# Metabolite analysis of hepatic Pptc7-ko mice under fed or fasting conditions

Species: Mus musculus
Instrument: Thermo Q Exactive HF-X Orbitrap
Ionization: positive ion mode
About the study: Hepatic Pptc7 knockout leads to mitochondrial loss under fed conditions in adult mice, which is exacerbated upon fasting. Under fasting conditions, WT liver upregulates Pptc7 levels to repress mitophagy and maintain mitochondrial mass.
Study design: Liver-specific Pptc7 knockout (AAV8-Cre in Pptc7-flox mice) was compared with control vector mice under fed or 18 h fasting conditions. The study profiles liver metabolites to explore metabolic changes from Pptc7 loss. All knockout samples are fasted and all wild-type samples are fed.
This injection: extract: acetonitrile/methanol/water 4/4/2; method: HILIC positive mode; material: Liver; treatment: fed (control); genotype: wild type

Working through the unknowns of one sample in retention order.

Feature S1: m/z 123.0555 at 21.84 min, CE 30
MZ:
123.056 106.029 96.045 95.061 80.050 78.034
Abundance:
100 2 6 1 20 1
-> [M+H]+ of C6H6N2O, probably Nicotinamide, NC(=O)c1cccnc1. Class: Pyridines and derivatives.
Candidates for C6H6N2O [M+H]+, with the chance of each: Nicotinamide, NC(=O)c1cccnc1 73%; other 27%

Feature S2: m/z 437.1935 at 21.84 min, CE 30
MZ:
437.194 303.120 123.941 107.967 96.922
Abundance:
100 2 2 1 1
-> Ion formula probably C24H30NaO6+. A better scan would help confirm this.

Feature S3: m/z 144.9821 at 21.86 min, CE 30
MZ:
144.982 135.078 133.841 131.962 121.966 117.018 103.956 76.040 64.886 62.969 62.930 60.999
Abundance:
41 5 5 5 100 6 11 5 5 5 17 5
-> Reads as inorganic or metal-containing ion.

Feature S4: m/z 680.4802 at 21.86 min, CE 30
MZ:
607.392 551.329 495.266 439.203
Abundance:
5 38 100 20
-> Ion formula probably C42H67NO4P+.

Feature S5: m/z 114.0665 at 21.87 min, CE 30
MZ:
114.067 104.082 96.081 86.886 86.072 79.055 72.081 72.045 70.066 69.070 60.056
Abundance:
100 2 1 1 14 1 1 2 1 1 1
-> Tentatively Creatinine, CN1CC(=O)NC1=N or a related isomer (C4H7N3O, [M+H]+). Class: Carboxylic acids and derivatives.
Candidates, with the chance of each: Creatinine, CN1CC(=O)NC1=N as [M+H]+ 38%; Creatine, CN(CC(=O)O)C(=N)N as [M+H-H2O]+ 7%; other 55%

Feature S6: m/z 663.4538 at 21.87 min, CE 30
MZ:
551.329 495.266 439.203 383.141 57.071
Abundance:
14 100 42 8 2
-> Ion formula C42H64O4P+; adduct and structure open.

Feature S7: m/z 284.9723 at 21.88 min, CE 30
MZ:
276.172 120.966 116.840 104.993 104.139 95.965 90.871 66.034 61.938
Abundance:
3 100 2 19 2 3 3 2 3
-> Reads as salt cluster ion (C4H9O8PNa3+).

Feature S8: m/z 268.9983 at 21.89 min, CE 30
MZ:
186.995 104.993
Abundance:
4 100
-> Reads as salt cluster ion (C6H9O6Na4+). A better scan would help confirm this.
